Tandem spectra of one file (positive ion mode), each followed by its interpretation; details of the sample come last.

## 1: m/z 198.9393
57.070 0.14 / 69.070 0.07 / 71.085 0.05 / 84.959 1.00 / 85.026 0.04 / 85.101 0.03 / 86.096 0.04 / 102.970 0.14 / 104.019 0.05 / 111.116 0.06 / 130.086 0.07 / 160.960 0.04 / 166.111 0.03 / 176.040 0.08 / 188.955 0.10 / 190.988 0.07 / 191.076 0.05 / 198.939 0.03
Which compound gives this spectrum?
Probably not a sample metabolite as such: calcium adduct ion, CaCH3O9+. Confidence 0.52. Elutes at 356 s.

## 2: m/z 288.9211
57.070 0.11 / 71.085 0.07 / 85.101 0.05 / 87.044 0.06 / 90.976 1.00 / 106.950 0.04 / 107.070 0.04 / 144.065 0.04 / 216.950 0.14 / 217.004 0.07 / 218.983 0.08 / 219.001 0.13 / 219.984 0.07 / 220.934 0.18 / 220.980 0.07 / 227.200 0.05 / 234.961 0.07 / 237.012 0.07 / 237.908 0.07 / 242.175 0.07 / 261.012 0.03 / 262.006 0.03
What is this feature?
Small ions: 87.044 C4H7O2+, 85.101 C6H13+, 71.085 C5H11+, 57.070 C4H9+. No confident formula. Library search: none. Elutes at 357 s.

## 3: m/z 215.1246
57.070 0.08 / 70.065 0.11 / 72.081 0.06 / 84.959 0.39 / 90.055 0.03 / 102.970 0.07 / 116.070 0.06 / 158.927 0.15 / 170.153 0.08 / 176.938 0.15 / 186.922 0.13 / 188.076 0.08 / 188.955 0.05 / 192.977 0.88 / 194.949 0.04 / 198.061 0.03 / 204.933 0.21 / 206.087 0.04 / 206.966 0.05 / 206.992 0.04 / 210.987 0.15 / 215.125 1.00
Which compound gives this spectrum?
Small ions: 72.081 C4H10N+, 70.065 C4H8N+, 57.070 C4H9+. No confident formula. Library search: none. Elutes at 356 s.

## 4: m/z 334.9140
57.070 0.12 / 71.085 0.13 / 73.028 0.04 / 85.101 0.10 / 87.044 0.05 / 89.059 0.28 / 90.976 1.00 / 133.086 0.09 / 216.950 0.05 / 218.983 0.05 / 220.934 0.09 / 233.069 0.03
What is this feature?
Small ions: 133.086 C6H13O3+, 89.059 C4H9O2+, 85.101 C6H13+, 71.085 C5H11+, 57.070 C4H9+. No confident formula. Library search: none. Elutes at 358 s.

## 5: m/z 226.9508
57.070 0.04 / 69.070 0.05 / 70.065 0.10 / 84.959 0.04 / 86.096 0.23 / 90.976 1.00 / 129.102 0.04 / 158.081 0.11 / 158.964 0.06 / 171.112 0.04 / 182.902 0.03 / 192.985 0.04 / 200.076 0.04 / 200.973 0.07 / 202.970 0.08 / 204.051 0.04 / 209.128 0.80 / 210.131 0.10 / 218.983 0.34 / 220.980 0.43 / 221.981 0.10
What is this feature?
Probably not a sample metabolite as such: salt cluster ion, C3H3O6Na4+. This scan alone may not settle the call. Confidence 0.92. Elutes at 356 s.

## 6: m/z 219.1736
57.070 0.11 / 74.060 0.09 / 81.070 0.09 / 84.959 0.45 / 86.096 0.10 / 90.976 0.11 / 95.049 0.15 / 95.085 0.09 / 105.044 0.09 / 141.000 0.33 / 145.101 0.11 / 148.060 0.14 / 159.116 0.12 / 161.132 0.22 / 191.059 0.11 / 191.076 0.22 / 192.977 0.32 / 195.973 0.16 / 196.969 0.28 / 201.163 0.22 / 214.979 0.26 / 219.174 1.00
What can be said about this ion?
Losses from the precursor: H2O to 201.163. Small ions: 161.132 C12H17+, 159.116 C12H15+, 145.101 C11H13+, 95.085 C7H11+, 95.049 C6H7O+, 81.070 C6H9+, 57.070 C4H9+. No confident formula. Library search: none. Elutes at 357 s.

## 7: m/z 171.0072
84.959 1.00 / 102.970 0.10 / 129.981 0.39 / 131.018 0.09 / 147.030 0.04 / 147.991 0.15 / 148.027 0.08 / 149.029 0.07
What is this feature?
Reads as inorganic or metal-containing ion. Confidence 0.80. Elutes at 356 s.

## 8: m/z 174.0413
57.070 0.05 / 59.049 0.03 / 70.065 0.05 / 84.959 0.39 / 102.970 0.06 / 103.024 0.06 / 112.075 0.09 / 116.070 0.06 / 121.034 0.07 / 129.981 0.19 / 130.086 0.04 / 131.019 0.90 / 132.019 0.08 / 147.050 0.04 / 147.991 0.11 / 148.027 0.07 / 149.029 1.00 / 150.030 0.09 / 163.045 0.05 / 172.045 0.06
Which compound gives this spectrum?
Small ions: 57.070 C4H9+. No confident formula. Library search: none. Elutes at 355 s.

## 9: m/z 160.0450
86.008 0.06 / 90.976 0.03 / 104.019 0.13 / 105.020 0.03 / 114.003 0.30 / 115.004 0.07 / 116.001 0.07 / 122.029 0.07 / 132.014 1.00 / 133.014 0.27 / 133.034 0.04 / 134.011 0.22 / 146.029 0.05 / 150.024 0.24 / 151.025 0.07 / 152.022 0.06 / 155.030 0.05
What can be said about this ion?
Losses from the precursor: C2H4 to 132.014, C2H6O to 114.003. No confident formula. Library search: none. Elutes at 356 s.

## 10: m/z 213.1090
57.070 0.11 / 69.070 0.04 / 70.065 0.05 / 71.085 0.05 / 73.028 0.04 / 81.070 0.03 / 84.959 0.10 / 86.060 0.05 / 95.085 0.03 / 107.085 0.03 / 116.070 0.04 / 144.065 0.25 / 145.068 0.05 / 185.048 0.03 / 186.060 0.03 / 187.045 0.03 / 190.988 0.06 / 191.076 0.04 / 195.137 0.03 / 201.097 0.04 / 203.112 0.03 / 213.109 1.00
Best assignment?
Small ions: 144.065 C6H10NO3+, 73.028 C3H5O2+, 71.085 C5H11+, 70.065 C4H8N+, 69.070 C5H9+, 57.070 C4H9+. No confident formula. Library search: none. Elutes at 355 s.

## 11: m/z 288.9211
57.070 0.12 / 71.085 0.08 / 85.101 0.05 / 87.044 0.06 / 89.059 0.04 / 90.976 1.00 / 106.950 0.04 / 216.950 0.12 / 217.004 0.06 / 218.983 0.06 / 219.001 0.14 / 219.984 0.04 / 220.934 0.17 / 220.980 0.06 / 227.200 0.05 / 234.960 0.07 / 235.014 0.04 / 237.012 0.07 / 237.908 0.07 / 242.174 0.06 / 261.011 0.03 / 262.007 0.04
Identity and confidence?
Small ions: 87.044 C4H7O2+, 85.101 C6H13+, 71.085 C5H11+, 57.070 C4H9+. No confident formula. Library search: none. Elutes at 357 s.

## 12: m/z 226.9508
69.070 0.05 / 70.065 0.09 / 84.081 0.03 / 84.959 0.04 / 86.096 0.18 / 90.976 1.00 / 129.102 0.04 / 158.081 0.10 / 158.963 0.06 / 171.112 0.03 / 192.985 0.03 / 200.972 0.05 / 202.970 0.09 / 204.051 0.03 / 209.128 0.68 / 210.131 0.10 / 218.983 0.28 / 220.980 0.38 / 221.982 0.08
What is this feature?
Probably not a sample metabolite as such: salt cluster ion, C3H3O6Na4+. Confidence 0.94. Elutes at 357 s.

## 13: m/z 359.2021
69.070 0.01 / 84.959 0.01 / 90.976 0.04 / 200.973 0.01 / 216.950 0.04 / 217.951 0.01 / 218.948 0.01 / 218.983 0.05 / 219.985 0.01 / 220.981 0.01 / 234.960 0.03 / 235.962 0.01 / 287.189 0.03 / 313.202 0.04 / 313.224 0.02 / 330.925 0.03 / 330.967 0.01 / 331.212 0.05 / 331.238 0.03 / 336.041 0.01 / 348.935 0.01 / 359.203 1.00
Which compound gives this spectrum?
Small ions: 69.070 C5H9+. No confident formula. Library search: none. Elutes at 355 s.

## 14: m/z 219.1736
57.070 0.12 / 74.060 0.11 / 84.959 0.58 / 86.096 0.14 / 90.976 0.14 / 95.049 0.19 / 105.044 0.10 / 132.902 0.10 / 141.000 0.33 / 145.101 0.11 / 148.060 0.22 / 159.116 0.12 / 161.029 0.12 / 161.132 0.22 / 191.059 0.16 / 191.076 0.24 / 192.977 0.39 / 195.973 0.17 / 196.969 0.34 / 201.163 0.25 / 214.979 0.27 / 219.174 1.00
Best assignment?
Losses from the precursor: H2O to 201.163. Small ions: 161.132 C12H17+, 159.116 C12H15+, 145.101 C11H13+, 95.049 C6H7O+, 57.070 C4H9+. No confident formula. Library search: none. Elutes at 355 s.

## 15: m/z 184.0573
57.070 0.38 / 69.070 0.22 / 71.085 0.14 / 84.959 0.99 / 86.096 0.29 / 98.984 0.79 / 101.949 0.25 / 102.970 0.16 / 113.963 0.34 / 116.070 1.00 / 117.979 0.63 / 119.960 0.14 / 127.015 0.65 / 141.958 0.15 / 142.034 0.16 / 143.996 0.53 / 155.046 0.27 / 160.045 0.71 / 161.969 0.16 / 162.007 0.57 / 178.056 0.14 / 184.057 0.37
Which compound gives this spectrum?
Tentative composition C6H11NNaO4+. Much of the strong signal is not assigned to this ion. Elutes at 356 s.

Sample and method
Source: Archangium primigenium
Instrument: Orbitrap Fusion
Method: Orbitrap Fusion
Dataset: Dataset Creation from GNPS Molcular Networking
